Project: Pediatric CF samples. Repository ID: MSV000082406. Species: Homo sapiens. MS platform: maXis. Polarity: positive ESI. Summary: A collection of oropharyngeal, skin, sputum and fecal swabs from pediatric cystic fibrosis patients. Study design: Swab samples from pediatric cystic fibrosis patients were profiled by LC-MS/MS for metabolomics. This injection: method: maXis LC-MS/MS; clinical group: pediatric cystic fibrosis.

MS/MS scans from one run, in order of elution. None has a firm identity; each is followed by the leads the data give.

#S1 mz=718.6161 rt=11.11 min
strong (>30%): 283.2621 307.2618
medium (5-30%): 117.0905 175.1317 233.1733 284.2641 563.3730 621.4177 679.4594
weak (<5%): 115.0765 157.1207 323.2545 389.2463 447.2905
Tentative formulas, best first: C41H84NO8+, score 0.65. Assuming C41H84NO8+: fragment formulas: 307.2618 C20H35O2+, 283.2621 C18H35O2+, 233.1733 C12H25O4+, 175.1317 C9H19O3+, 117.0905 C6H13O2+.

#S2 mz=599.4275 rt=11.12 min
strong (>30%): 319.1878 [C19H27O4+] 443.3484 [C29H47O3+]
medium (5-30%): 151.1109 [C10H15O+] 179.1078 225.1690 315.1547 317.1736 [C19H25O4+] 341.1939 [C18H29O6+] 389.2463 411.3574 444.3612 485.3603 [C31H49O4+] 505.3323 599.4272 [C37H59O6+ precursor]
Ion formula probably C37H59O6+. This scan alone may not settle the call. (p = 0.70).
Candidates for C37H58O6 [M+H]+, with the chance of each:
  Hericenone G, CCCCCCCCCCCCCCCCCC(=O)OCc1cc(OC)c2c(c1C=O)OC(C)(CC(=O)C=C(C)C)CC2 (0.24)
  Hericenone D, CCCCCCCCCCCCCCCCCC(=O)OCc1cc(OC)c(CC=C(C)CC(=O)C=C(C)C)c(O)c1C=O (0.20)
  not listed (0.56)

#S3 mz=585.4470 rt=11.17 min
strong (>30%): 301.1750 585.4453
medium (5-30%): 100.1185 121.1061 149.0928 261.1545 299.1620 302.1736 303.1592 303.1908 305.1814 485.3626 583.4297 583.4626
Ion formula probably C37H61O5+. This scan alone may not settle the call. Some main peaks are unassigned, so the spectrum may be mixed.

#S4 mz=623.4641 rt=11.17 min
strong (>30%): 211.0941 [C9H16NaO4+] 395.3678 [C29H47+] 623.4647 [C38H64NaO5+ precursor]
medium (5-30%): 131.0830 133.1015 [C10H13+] 137.0937 [C7H14NaO+] 142.9427 212.0963 227.2021 319.1460 325.1961 [C16H30NaO5+] 341.2078 [C20H30NaO3+] 621.4683 621.5339
Ion formula probably C38H64NaO5+. Another ion of the same compound would help confirm this. (p = 0.74)

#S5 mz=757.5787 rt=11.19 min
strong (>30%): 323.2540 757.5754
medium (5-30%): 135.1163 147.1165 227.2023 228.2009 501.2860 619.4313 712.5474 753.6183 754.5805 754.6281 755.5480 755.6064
By mass alone: 147.1165 C11H15+, 135.1163 C10H15+.

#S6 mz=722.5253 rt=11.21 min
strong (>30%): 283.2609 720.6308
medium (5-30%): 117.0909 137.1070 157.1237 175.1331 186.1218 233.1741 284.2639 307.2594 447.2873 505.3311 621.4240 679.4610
By mass alone: 137.1070 C8H13N2+, 117.0909 C6H13O2+.

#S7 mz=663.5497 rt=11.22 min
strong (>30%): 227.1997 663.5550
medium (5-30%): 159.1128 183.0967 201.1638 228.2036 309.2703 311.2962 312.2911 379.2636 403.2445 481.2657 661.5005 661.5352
Ion formula probably C41H75O6+. This scan alone may not settle the call.

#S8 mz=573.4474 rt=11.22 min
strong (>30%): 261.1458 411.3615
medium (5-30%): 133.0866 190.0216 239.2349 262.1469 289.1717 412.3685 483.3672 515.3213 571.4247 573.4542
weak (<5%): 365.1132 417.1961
Ion formula probably C36H61O5+. This scan alone may not settle the call. Some main peaks are unassigned, so the spectrum may be mixed.

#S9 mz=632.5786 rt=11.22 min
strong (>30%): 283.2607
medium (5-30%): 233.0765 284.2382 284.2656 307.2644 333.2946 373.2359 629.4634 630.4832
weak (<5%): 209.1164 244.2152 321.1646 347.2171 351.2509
Ion formula C37H78NO6+; adduct and structure open. This scan alone may not settle the call.

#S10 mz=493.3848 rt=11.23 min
strong (>30%): 269.1360 [C12H22NaO5+] 381.2603 [C20H38NaO5+] 493.3863 [C28H54NaO5+ precursor]
medium (5-30%): 223.1292 [C11H20NaO3+] 382.2615 383.2642
weak (<5%): 87.9747 149.0915 381.3676
C28H54NaO5+; most likely C28H54O5 as [M+Na]+. No structure assigned. (p = 0.83).
Candidates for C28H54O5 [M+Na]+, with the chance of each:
  2-ethylhexyl 6-[6-(2-ethylhexoxy)-6-oxohexoxy]hexanoate, CCCCC(CC)COC(=O)CCCCCOCCCCCC(=O)OCC(CC)CCCC (0.21)
  CCCCC(CC)COC(=O)CC(OCC(CC)CCCC)C(=O)OCC(CC)CCCC (in silico) (0.03)
  not listed (0.76)

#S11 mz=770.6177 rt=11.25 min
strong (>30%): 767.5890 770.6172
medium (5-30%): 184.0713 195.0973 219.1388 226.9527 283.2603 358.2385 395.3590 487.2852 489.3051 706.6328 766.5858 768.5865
Unassigned.

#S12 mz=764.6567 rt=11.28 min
strong (>30%): 283.2615 [C18H35O2+]
medium (5-30%): 183.2104 [C13H27+] 284.2664 307.2628 [C20H35O2+] 764.6619 [C43H90NO9+ precursor]
weak (<5%): 177.1124 227.2359 233.0761 467.3560 761.5746 762.5919
Ion formula probably C43H90NO9+. (p = 0.66).
Candidates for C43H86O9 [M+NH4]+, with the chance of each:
  CCCCCCCCCCCCCCCC(=O)OCCOCCOCCOCCOCCOCCOCCOCCCCCCCCCCCCC (0.48)
  not listed (0.52)

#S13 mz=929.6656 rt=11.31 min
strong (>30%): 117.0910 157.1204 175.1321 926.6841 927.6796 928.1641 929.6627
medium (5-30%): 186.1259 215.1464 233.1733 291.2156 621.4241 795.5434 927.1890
By mass alone: 117.0910 C6H13O2+.

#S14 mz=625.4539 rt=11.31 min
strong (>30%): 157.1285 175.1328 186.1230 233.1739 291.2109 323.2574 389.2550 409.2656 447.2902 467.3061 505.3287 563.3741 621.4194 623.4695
No annotation.

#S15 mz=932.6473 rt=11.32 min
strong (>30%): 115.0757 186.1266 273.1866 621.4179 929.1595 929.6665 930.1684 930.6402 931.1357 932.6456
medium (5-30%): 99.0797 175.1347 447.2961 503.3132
By mass alone: 115.0757 C6H11O2+.

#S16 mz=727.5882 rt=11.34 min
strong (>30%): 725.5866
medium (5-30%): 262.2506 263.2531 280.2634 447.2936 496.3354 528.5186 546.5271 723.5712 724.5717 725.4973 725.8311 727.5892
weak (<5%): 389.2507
Ion formula probably C42H80NO8+. What was isolated is the M+1 isotope of that ion.

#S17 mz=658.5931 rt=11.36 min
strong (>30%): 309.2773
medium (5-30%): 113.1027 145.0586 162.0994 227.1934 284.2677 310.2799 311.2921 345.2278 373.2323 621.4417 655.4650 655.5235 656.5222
Tentative formulas, best first: C39H80NO6+, score 0.19.

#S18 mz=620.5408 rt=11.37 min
strong (>30%): 227.1988 [C14H27O2+]
medium (5-30%): 115.0760 [C6H11O2+] 173.1315 [C13H17+] 211.0931 227.2514 228.2003 307.1885 349.2711 389.2537 447.2928 505.3358 617.4641 618.4589 620.5375 [C35H74NO7+ precursor]
Ion formula probably C35H74NO7+. This scan alone may not settle the call. (p = 0.53).
Candidates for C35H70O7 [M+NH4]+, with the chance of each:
  CCCCCCCCCCCCCOCCOCCOCCOCCOCCOC(=O)CCCCCCCCCCC (0.26)
  not listed (0.74)

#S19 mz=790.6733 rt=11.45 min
strong (>30%): 309.2771 [C20H37O2+]
medium (5-30%): 310.2834 311.2907 608.5523 609.5633 787.5837 790.6645
weak (<5%): 235.1153 265.2431 280.2674 385.2426 591.5585 786.6219 788.5759
C45H92NO9+; most likely C45H88O9 as [M+NH4]+. No structure assigned. This scan alone may not settle the call. (p = 0.74).
Candidates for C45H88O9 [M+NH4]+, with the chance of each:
  CCCCCCCCC=CCCCCCCCC(=O)OCCOCCOCCOCCOCCOCCOCCOCCCCCCCCCCCCC (in silico) (0.15)
  not listed (0.85)

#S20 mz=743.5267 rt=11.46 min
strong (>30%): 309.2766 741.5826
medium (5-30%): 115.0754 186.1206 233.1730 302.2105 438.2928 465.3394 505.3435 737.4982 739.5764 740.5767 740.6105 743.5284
By mass alone: 115.0754 C6H11O2+.

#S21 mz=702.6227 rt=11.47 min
strong (>30%): 309.2775 [C20H37O2+]
medium (5-30%): 310.2820 311.2887
weak (<5%): 95.0848 312.2961 365.1401 419.2404
Ion formula probably C41H84NO7+. (p = 0.55)

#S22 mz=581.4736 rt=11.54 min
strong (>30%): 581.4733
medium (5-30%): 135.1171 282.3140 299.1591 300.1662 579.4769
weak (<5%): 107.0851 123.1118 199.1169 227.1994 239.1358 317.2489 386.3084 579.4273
Ion formula probably C33H66NaO6+. Another ion of the same compound would help confirm this.

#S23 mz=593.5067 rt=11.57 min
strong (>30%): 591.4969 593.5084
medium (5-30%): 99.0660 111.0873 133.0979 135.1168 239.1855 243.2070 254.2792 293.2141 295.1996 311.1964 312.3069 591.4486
By mass alone: 135.1168 C10H15+, 99.0660 C3H7N4+.

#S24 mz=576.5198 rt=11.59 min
strong (>30%): 227.1999 [C14H27O2+]
medium (5-30%): 107.0857 [C8H11+] 181.0883 228.2019 291.1928 319.2264 574.4919
weak (<5%): 175.1492 183.1082 259.1656 263.1209 322.2523 573.4341 574.4448
C33H70NO6+; most likely C33H66O6 as [M+NH4]+. No structure assigned. (p = 0.88).
Candidates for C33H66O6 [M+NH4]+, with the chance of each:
  2-[2-[2-(2-tridecoxyethoxy)ethoxy]ethoxy]ethyl dodecanoate, CCCCCCCCCCCCCOCCOCCOCCOCCOC(=O)CCCCCCCCCCC (0.51)
  not listed (0.49)

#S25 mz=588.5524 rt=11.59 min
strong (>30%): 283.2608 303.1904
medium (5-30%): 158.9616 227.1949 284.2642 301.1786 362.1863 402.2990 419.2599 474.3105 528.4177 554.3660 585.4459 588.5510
Ion formula probably C35H74NO5+. This scan alone may not settle the call.

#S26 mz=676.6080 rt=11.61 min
strong (>30%): 283.2628 [C18H35O2+]
medium (5-30%): 284.2643 365.1359
weak (<5%): 133.0871 239.1501 325.2645 337.0990 366.1357 391.2435 674.5255 676.6048 [C39H82NO7+ precursor]
Likely CCCCCCCCCCCCCCCC(=O)OCCOCCOCCOCCOCCOCCCCCCCCCCCCC or a close isomer (C39H78O7, [M+NH4]+). (p = 0.70).
Candidates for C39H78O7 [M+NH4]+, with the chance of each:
  CCCCCCCCCCCCCCCC(=O)OCCOCCOCCOCCOCCOCCCCCCCCCCCCC (0.70)
  not listed (0.30)

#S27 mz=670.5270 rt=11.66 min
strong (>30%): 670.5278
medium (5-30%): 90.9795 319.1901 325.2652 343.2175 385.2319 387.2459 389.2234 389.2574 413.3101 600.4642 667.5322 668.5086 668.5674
Not annotated.

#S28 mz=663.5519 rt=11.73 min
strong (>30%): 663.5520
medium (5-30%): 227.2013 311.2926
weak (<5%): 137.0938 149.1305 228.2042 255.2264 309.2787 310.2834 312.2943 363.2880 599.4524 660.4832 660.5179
Ion formula probably C41H75O6+. This scan alone may not settle the call.

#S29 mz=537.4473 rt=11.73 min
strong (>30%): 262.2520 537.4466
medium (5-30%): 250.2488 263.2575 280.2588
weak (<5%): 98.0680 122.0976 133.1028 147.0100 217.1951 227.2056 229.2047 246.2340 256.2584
Ion formula C31H62NaO5+; adduct and structure open. Another ion of the same compound would help confirm this.
